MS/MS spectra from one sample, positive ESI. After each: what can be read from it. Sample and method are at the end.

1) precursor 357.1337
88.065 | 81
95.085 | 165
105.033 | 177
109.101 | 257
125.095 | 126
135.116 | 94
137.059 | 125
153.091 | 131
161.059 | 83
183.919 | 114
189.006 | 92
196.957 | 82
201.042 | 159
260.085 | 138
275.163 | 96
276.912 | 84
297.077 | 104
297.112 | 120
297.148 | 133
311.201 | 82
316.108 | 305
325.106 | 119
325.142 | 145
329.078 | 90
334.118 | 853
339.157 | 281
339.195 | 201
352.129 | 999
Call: Neutral losses: C2H4O2 to 297.112. Low-mass fragments fit 153.091 C9H13O2+, 137.059 C8H9O2+, 125.095 C8H13O+, 109.101 C8H13+, 95.085 C7H11+. Observed at 484 s.

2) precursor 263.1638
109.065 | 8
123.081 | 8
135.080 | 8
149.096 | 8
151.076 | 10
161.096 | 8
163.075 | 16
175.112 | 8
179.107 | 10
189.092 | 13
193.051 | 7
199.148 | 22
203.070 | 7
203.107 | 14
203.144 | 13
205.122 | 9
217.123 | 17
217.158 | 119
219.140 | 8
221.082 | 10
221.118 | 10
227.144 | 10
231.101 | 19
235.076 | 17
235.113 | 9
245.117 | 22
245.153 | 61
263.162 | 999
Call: Ion C16H23O3+, likely [M+H]+ of C16H22O3; structure open. Observed at 397 s.
Assigned peaks: 109.065 C7H9O+ (C9H14O2 lost) | 123.081 C8H11O+ (C8H12O2 lost) | 135.080 C9H11O+ (C7H12O2 lost) | 149.096 C10H13O+ (C6H10O2 lost) | 151.076 C9H11O2+ (C7H12O lost) | 161.096 C11H13O+ (C5H10O2 lost) | 163.075 C10H11O2+ (C6H12O lost) | 175.112 C12H15O+ (C4H8O2 lost) | 179.107 C11H15O2+ (C5H8O lost) | 199.148 C15H19+ (CH2O2 + H2O lost) | 203.107 C13H15O2+ (C3H8O lost) | 205.122 C13H17O2+ (C3H6O lost) | 217.158 C15H21O+ (CH2O2 lost) | 245.153 C16H21O2+ (H2O lost) | 263.162 C16H23O3+ (precursor)

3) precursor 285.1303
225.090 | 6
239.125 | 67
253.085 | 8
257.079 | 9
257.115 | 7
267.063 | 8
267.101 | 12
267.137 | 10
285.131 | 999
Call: Tentative composition C12H22NaO6+. Observed at 370 s.
Assigned peaks: 239.125 C11H20NaO4+ (CH2O2 lost) | 285.131 C12H22NaO6+ (precursor)

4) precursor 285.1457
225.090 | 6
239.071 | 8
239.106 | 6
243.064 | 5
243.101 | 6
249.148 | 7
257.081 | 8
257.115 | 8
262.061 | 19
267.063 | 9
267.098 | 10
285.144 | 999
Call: The ion is C16H22NaO3+. Another ion of the same compound would help confirm this. Observed at 325 s.

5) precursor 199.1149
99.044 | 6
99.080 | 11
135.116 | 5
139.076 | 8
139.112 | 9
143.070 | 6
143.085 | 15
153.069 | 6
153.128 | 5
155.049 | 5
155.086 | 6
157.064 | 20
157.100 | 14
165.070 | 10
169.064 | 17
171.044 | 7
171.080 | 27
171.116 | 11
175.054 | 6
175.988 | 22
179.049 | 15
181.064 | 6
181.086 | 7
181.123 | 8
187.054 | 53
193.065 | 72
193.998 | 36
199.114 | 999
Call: Low-mass fragments fit 139.112 C9H15O+, 99.080 C6H11O+. Observed at 330 s.

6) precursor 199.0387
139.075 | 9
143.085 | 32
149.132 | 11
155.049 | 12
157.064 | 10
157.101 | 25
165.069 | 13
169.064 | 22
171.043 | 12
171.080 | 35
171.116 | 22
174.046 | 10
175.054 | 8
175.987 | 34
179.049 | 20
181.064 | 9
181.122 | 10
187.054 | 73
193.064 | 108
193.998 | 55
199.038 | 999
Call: Neutral losses: CO to 171.043, CO2 to 155.049. Observed at 337 s.

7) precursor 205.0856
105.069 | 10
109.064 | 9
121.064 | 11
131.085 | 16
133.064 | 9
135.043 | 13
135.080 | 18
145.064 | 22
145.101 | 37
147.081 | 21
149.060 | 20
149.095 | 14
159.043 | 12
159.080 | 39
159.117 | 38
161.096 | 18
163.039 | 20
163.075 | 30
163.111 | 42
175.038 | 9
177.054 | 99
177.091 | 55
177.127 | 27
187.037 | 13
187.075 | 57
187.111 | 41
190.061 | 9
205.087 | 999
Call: Neutral losses: H2O to 187.075, CO to 177.091, C2H4 to 177.054, CH2O2 to 159.080. Formula candidates: C12H13O3+ (score 0.93, explains 54%). If C12H13O3+: peaks explained: 187.075 C12H11O2+, 177.091 C11H13O2+, 177.054 C10H9O3+, 175.038 C10H7O3+, 163.075 C10H11O2+, 163.039 C9H7O3+, 161.096 C11H13O+, 159.080 C11H11O+, 159.043 C10H7O2+, 149.095 C10H13O+, 149.060 C9H9O2+, 147.081 C10H11O+, 145.064 C10H9O+, 135.080 C9H11O+, 135.043 C8H7O2+, 133.064 C9H9O+, 131.085 C10H11+, 121.064 C8H9O+, 109.064 C7H9O+, 105.069 C8H9+. Observed at 269 s.

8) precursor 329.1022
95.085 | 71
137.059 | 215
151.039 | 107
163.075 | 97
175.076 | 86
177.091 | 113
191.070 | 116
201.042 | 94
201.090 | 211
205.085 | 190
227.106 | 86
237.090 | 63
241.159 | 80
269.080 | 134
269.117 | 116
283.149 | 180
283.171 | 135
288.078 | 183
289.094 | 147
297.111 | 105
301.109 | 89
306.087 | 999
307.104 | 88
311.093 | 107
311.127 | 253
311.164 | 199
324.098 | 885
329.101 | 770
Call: Neutral losses: C2H4O2 to 269.080. Low-mass fragments fit 95.085 C7H11+. Observed at 407 s.

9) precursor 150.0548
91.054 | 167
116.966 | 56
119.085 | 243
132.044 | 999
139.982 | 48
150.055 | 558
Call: Neutral losses: H2O to 132.044. Formula candidates: C8H8NO2+ (score 0.93, explains 59%). If C8H8NO2+: peaks explained: 132.044 C8H6NO+, 91.054 C7H7+. Observed at 87 s.

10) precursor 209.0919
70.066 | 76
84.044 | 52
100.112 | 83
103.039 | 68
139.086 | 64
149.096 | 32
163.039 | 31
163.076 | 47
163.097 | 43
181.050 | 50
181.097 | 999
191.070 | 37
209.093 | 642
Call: Neutral losses: CO to 181.097. Low-mass fragments fit 139.086 C7H11N2O+, 103.039 C4H7O3+, 84.044 C4H6NO+. Formula candidates: C10H13N2O3+ (score 0.35, explains 46%). Observed at 93 s.

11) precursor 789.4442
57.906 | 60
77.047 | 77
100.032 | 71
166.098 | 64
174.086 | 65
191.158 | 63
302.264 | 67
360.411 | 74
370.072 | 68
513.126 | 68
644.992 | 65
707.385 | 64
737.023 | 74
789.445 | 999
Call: Tentative composition C34H70NaO18+. This scan alone may not settle the call. Observed at 281 s.

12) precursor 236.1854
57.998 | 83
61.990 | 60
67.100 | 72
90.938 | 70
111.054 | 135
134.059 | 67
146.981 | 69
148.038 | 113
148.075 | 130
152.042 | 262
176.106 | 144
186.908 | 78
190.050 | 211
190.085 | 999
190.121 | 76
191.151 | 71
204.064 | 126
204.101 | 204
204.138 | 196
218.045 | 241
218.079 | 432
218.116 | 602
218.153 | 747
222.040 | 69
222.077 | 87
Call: Unassigned. Observed at 174 s.

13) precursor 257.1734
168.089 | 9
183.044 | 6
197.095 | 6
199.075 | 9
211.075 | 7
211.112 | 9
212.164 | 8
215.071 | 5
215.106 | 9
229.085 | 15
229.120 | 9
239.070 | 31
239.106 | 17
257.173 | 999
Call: Tentative composition C14H25O4+. This scan alone may not settle the call. Observed at 358 s.

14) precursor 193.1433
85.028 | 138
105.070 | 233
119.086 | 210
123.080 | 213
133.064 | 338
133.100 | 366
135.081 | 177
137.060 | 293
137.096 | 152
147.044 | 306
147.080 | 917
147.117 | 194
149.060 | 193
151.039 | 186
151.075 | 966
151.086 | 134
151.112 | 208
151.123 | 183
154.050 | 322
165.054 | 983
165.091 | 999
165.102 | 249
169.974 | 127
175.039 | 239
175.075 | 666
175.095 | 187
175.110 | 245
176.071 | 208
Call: No confident match or formula. Observed at 187 s.

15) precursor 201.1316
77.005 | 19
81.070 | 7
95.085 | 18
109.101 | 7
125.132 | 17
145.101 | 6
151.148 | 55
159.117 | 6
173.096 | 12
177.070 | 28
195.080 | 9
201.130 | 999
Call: Low-mass fragments fit 151.148 C11H19+, 125.132 C9H17+, 109.101 C8H13+, 95.085 C7H11+, 81.070 C6H9+. Observed at 376 s.

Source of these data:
Source given for the study: environmental samples
Acquired on: LTQ Orbitrap Elite
Sample metadata: material: sea spray aerosol on filter
Dataset: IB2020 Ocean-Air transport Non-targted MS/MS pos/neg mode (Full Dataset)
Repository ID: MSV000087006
